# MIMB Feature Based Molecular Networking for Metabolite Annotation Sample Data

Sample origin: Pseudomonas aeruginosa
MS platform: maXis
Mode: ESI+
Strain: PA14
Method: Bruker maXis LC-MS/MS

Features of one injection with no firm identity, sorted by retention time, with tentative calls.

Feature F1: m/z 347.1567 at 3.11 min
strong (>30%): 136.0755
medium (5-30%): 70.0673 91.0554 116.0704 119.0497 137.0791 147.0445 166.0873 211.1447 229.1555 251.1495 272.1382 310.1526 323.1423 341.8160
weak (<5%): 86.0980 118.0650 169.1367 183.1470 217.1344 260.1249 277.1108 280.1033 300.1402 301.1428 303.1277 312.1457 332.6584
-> Small ions: 166.0873 C9H12NO2+, 116.0704 C5H10NO2+.

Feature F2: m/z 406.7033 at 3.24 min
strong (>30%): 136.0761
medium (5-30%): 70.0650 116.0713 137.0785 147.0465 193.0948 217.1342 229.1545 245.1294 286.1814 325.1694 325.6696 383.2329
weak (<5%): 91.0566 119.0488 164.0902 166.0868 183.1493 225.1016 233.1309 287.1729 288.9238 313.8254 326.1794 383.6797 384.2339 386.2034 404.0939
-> Small ions: 116.0713 C5H10NO2+, 70.0650 C4H8N+.

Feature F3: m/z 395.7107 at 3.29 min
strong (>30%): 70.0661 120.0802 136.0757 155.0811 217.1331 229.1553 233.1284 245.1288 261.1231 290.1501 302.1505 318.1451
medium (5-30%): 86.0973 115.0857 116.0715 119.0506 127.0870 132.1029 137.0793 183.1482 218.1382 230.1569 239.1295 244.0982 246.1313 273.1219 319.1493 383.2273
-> Small ions: 132.1029 C6H14NO2+, 127.0870 C6H11N2O+, 120.0802 C8H10N+, 116.0715 C5H10NO2+, 115.0857 C5H11N2O+, 86.0973 C5H12N+, 70.0661 C4H8N+.

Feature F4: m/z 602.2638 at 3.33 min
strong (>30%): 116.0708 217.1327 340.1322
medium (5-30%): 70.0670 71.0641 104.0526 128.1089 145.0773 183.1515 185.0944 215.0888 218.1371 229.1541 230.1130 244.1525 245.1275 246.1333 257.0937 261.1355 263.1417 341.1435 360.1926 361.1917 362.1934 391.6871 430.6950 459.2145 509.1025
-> Likely formula C29H39N5O7S ([M+H]+, ion C29H40N5O7S+). This scan alone may not settle the call.
Possible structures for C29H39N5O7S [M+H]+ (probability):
- CSCCC(NC(=O)C1CCC(=O)N1)C(=O)N1CCCC1C(=O)NC(Cc1ccccc1)C(=O)N1CCCC1C(=O)O (in silico) (20%)
- none of these (80%)
Peak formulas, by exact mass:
- 104.0526 C4H10NS+
- 116.0708 C5H10NO2+
- 229.1541 C11H21N2O3+
- 230.1130 C9H16N3O4+
- 257.0937 C14H13N2O3+
- 261.1355 C13H17N4O2+
- 340.1322 C15H22N3O4S+

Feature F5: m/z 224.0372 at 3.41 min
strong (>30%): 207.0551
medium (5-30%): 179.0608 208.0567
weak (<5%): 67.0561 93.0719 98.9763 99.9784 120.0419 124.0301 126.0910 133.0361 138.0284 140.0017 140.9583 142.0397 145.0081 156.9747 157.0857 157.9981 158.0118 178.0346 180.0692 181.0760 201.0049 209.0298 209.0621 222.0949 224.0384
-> Best ion formula, uncertain: C10H10NO3S+. This spectrum alone may not be enough to confirm it. Much of the strong signal is not assigned to this ion.

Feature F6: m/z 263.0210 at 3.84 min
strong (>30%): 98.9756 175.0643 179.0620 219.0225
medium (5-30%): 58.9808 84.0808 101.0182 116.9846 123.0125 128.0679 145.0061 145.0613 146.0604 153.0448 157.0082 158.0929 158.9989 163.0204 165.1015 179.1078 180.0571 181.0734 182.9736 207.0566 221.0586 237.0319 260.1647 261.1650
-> Best ion formula, uncertain: C13H8KN2O2+. Another ion of the same compound would help confirm this. Much of the strong signal is not assigned to this ion.

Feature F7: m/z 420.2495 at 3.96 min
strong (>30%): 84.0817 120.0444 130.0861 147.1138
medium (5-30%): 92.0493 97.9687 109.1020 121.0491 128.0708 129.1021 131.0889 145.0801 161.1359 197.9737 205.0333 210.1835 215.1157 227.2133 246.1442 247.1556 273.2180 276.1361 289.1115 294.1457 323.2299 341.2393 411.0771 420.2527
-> Small ions: 109.1020 C8H13+, 92.0493 C6H6N+, 84.0817 C5H10N+.

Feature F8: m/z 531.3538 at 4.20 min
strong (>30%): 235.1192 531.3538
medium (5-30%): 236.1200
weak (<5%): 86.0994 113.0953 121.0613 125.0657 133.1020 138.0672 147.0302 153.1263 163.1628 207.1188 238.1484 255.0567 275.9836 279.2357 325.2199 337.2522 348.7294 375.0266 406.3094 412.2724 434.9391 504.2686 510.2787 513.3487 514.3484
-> Small ions: 133.1020 C10H13+.

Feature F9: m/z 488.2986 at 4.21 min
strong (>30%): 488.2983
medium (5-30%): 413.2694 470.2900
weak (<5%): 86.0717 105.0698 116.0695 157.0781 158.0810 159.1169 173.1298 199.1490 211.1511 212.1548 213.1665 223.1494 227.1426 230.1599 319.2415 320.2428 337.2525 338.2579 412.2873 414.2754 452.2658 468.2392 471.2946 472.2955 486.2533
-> [M+Na]+ of C26H43NO6; best candidate, uncertain: glycocholic acid, CC(CCC(=O)NCC(=O)O)C1CCC2C3C(O)CC4CC(O)CCC4(C)C3CC(O)C12C. Likely class: Steroids and steroid derivatives.
Possible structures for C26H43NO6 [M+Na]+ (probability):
- glycocholic acid, CC(CCC(=O)NCC(=O)O)C1CCC2C3C(O)CC4CC(O)CCC4(C)C3CC(O)C12C (60%)
- CC(CCC(=O)NCC(=O)O)C1CCC2C3(O)CCC4CC(O)CCC4(C)C3CC(O)C12C (4%)
- none of these (36%)
Peak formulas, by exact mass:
- 105.0698 C8H9+
- 158.0810 C7H12NO3+
- 159.1169 C12H15+
- 199.1490 C15H19+
- 223.1494 C17H19+
- 227.1426 C16H19O+
- 320.2428 C16H34NO5+
- 338.2579 C22H35NaO+•
- 412.2873 C26H38NO3+ (loss of H5NaO3)
- 413.2694 C26H37O4+ (loss of H6NNaO2)
- 470.2900 C26H41NNaO5+ (loss of H2O)
- 488.2983 precursor

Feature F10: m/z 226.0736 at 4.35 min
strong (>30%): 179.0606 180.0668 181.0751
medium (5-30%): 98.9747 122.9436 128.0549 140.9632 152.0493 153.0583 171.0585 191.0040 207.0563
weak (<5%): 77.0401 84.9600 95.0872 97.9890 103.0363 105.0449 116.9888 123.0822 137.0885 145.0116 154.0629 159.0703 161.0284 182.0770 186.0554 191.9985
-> Likely calcium adduct ion: CaC6H18O6+.

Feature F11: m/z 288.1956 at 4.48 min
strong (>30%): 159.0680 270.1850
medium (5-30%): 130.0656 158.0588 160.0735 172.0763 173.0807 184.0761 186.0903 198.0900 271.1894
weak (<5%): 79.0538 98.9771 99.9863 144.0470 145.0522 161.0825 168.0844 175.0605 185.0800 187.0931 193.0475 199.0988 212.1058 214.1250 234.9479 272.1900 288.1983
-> Composition C18H26NO2+; not identified further. This scan alone may not settle the call.
Peak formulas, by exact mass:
- 130.0656 C9H8N+
- 159.0680 C10H9NO+•
- 172.0763 C11H10NO+
- 186.0903 C12H12NO+
- 270.1850 C18H24NO+ (loss of H2O)
- 288.1983 precursor

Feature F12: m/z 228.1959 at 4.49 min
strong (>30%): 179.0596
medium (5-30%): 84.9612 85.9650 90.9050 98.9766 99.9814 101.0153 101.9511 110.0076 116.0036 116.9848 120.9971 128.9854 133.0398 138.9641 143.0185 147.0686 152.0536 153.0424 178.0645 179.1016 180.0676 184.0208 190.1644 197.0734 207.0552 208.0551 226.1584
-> Best ion formula, uncertain: C13H26NO2+. Much of the strong signal is not assigned to this ion.

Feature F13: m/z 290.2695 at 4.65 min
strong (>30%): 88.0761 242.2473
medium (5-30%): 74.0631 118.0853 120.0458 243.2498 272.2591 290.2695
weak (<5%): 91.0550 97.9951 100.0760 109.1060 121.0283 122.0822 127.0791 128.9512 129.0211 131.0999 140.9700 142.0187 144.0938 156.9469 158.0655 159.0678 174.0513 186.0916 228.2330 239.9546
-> Likely formula C16H35NO3 ([M+H]+, ion C16H36NO3+). Likely class: Organonitrogen compounds.
Possible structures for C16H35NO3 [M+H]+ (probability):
- N,N-bis(2-hydroxyethyl)dodecan-1-amine oxide, CCCCCCCCCCCC[N+]([O-])(CCO)CCO (46%)
- none of these (54%)
Peak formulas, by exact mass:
- 88.0761 C4H10NO+
- 122.0822 C4H12NO3+
- 228.2330 C14H30NO+ (loss of C2H6O2)
- 242.2473 C15H32NO+ (loss of CH4O2)
- 272.2591 C16H34NO2+ (loss of H2O)
- 290.2695 precursor

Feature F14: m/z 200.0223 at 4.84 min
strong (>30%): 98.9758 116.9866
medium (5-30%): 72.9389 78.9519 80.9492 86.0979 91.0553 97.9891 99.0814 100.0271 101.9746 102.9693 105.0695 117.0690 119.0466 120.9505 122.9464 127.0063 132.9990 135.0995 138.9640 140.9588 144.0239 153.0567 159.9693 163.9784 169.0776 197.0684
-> No confident match or formula.

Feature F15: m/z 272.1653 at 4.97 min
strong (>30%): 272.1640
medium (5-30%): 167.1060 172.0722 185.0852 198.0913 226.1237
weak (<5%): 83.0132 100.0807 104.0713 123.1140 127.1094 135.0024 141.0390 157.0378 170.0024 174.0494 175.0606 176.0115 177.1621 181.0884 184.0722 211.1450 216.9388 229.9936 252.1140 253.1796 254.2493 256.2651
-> Losses from the precursor: C2H6O to 226.1237. Small ions: 83.0132 C4H3O2+.

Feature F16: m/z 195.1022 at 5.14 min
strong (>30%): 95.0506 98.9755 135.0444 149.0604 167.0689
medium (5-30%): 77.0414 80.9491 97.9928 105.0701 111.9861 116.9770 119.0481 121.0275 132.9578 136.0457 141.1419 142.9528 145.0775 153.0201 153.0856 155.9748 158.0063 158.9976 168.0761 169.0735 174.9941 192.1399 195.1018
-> Likely formula C11H14O3 ([M+H]+, ion C11H15O3+).

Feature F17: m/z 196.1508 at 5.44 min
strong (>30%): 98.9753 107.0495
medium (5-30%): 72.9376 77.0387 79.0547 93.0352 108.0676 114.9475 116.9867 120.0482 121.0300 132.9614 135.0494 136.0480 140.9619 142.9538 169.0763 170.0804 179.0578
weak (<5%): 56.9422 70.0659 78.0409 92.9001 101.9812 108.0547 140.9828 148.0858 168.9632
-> No annotation.

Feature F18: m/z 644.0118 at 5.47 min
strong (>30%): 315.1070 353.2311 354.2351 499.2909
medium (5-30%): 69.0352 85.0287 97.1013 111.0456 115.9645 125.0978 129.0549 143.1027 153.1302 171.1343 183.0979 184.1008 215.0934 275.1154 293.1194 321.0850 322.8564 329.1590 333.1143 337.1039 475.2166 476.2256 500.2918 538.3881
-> Small ions: 97.1013 C7H13+, 85.0287 C4H5O2+.

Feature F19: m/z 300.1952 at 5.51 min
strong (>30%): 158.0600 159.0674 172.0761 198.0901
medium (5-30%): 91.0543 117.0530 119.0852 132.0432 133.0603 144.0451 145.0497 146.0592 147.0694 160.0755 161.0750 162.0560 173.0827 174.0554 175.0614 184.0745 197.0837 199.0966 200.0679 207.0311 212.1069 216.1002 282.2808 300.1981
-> Likely formula C19H25NO2 ([M+H]+, ion C19H26NO2+). Likely class: Quinolines and derivatives.
Possible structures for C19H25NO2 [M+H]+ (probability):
- 1-hydroxy-3-methyl-2-[(E)-non-2-enyl]quinolin-4-one, CCCCCCC=CCc1c(C)c(=O)c2ccccc2n1O (15%)
- CCCCCCCCC=Cc1cc(=O)c2ccccc2n1O (in silico) (7%)
- none of these (78%)
Peak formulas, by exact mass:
- 91.0543 C7H7+
- 119.0852 C9H11+
- 144.0451 C9H6NO+
- 146.0592 C9H8NO+
- 158.0600 C10H8NO+
- 159.0674 C10H9NO+•
- 160.0755 C10H10NO+
- 162.0560 C9H8NO2+
- 172.0761 C11H10NO+
- 173.0827 C11H11NO+•
- 174.0554 C10H8NO2+
- 197.0837 C13H11NO+•
- 212.1069 C14H14NO+ (loss of C5H12O)
- 300.1981 precursor
